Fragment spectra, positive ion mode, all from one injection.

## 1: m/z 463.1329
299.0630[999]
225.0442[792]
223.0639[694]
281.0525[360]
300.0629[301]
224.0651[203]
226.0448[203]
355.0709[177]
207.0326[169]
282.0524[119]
Not annotated. Retention 8.3 min.

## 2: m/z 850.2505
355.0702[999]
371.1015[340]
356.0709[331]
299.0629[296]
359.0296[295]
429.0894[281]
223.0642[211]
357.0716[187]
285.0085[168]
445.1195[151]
Reads as siloxane background ion. Retention 10.9 min.

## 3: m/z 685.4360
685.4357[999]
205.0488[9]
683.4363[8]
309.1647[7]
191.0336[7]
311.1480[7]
Composition C42H63NaO4P+; not identified further. This ion alone may not settle the call. Retention 11.6 min.

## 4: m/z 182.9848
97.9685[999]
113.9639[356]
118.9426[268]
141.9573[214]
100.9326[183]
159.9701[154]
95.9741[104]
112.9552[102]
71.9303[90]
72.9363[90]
Reads as inorganic or metal-containing ion. Retention 13.7 min.

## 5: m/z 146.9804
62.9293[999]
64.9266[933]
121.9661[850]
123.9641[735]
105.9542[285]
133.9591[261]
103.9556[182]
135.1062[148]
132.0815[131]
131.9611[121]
Reads as inorganic or metal-containing ion. Retention 13.2 min.

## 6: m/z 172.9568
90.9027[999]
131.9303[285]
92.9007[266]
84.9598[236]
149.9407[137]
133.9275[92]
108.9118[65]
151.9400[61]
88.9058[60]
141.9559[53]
Reads as inorganic or metal-containing ion. Retention 13.3 min.

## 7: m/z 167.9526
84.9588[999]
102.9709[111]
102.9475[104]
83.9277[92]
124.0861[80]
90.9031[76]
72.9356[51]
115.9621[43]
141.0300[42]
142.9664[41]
Reads as inorganic or metal-containing ion. Retention 13.4 min.

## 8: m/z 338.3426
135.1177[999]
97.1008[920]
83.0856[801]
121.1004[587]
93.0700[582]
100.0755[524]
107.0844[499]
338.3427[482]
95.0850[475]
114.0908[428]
Fragments: 135.1177 C10H15+, 97.1008 C7H13+, 83.0856 C6H11+. C22H44NO+; most likely C22H43NO as [M+H]+. No structure assigned. Likely class: Fatty Acyls. Retention 10.8 min.

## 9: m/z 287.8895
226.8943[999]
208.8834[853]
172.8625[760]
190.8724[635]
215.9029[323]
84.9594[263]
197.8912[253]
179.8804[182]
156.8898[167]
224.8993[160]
Reads as inorganic or metal-containing ion. Retention 13.3 min.

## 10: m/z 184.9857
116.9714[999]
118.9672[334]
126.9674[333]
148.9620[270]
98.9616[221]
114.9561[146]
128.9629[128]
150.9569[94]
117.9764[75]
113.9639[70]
Reads as inorganic or metal-containing ion. Retention 13.2 min.

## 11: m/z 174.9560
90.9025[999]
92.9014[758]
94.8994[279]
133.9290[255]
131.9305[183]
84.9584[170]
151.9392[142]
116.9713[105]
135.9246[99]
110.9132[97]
Reads as inorganic or metal-containing ion. Retention 13.2 min.

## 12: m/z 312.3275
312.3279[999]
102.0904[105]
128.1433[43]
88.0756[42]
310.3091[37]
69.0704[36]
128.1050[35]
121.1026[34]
Fragments: 128.1433 C8H18N+, 102.0904 C5H12NO+, 88.0756 C4H10NO+, 69.0704 C5H9+. C20H42NO+; most likely C20H41NO as [M+H]+. No structure assigned. Retention 9.8 min.
Ranked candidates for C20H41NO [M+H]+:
  Icosanamide, CCCCCCCCCCCCCCCCCCCC(N)=O (22%)
  something else (78%)

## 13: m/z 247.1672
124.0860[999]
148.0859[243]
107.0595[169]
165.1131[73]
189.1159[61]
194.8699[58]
Main product ions: 165.1131 C8H13N4+, 148.0859 C8H10N3+, 124.0860 C6H10N3+, 107.0595 C6H7N2+. Tentative composition C12H19N6+. Retention 10.4 min.

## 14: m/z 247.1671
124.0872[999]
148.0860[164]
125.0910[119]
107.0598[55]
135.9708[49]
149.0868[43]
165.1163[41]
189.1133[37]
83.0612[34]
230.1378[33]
Peaks explained: 148.0860 C8H10N3+, 124.0872 C6H10N3+, 107.0598 C6H7N2+. Tentative composition C12H19N6+. Retention 11.3 min.

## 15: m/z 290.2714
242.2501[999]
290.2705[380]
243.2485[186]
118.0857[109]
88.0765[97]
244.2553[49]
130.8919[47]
By mass alone: 88.0765 C4H10NO+. Retention 5.8 min.

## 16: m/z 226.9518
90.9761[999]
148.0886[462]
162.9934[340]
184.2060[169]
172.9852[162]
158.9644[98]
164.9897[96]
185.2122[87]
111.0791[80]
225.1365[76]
Likely salt cluster ion: C3HO4F3Na3+. Retention 13.1 min.

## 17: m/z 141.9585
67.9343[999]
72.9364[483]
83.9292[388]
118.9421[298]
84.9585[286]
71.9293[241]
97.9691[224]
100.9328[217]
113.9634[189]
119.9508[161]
Reads as inorganic or metal-containing ion. Retention 13.3 min.

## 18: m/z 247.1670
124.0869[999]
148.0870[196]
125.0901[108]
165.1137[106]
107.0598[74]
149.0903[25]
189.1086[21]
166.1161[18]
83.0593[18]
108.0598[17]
Main product ions: 165.1137 C8H13N4+, 148.0870 C8H10N3+, 124.0869 C6H10N3+. Tentative composition C12H19N6+. Retention 12.4 min.

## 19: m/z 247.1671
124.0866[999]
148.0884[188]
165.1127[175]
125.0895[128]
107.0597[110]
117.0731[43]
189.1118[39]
Peaks explained: 165.1127 C8H13N4+, 124.0866 C6H10N3+, 107.0597 C6H7N2+. Tentative composition C12H19N6+. Retention 9.4 min.

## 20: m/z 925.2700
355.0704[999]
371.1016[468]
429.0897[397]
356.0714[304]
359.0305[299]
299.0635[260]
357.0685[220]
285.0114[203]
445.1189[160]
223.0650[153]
Reads as siloxane background ion. Retention 11.3 min.

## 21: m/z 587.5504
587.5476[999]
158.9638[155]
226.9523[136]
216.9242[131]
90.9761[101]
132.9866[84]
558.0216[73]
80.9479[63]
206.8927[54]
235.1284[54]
Reads as inorganic or metal-containing ion. Retention 13.1 min.

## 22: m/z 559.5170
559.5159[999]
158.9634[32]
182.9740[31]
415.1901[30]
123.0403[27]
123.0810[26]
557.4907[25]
Composition C34H68N2NaO2+; not identified further. This ion alone may not settle the call. Retention 11.9 min.

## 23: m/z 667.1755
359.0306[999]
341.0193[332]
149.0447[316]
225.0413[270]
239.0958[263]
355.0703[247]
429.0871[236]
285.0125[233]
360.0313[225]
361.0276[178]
Reads as siloxane background ion. Retention 10.0 min.

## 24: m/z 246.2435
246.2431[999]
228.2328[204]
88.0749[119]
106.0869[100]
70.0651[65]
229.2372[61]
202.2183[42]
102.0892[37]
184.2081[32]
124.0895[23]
Neutral losses: H2O to 228.2328. Composition C14H32NO2+; not identified further. A better scan would help confirm this. Retention 5.1 min.

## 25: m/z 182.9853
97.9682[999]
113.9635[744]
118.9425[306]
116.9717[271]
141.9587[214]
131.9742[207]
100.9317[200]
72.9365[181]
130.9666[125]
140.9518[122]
Reads as inorganic or metal-containing ion. Retention 13.3 min.

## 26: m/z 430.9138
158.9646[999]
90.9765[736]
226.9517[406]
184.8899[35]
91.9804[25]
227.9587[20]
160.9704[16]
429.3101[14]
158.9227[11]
Reads as inorganic or metal-containing ion. Retention 13.2 min.

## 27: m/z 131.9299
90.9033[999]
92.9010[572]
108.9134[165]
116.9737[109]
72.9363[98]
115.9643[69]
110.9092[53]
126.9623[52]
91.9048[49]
Reads as inorganic or metal-containing ion. Retention 13.2 min.

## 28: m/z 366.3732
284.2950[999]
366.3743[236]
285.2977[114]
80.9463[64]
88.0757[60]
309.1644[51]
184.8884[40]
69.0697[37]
Fragments: 284.2950 C18H38NO+, 88.0757 C4H10NO+. [M+H]+ of C24H47NO; a weak lead is N-cyclohexyloctadecanamide, CCCCCCCCCCCCCCCCCC(=O)NC1CCCCC1 or something close to it. Retention 10.1 min.
Ranked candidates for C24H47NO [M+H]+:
  N-cyclohexyloctadecanamide, CCCCCCCCCCCCCCCCCC(=O)NC1CCCCC1 (65%)
  something else (35%)

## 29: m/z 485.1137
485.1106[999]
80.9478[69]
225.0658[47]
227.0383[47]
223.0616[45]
Composition C23H21F3N2NaO3S+; not identified further. This ion alone may not settle the call. Retention 8.3 min.

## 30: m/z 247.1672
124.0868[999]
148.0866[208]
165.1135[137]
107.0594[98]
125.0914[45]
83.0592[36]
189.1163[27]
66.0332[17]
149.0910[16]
Fragments: 165.1135 C8H13N4+, 148.0866 C8H10N3+, 124.0868 C6H10N3+. Tentative composition C12H19N6+. Retention 12.9 min.

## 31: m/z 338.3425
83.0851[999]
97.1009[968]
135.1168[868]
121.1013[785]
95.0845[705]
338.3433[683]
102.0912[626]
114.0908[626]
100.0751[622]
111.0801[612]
Fragment formulas: 135.1168 C10H15+, 121.1013 C9H13+, 102.0912 C5H12NO+, 97.1009 C7H13+, 95.0845 C7H11+, 83.0851 C6H11+. C22H44NO+; most likely C22H43NO as [M+H]+. No structure assigned. Likely class: Fatty Acyls. Retention 10.3 min.

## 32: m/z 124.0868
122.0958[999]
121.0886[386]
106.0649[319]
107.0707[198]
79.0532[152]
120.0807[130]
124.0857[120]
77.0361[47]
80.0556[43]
Composition C6H10N3+; not identified further. Possibly formed in the source. Much of the strong signal is not assigned to this ion. Retention 13.2 min.

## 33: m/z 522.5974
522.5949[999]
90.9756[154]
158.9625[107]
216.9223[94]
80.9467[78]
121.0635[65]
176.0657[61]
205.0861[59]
Reads as inorganic or metal-containing ion. Retention 13.0 min.

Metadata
Acquired on: maXis
Run type: blank
Method: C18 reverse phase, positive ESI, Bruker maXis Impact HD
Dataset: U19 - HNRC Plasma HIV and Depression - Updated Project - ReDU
Keywords: HNRC, Plasma, HIV, Depression
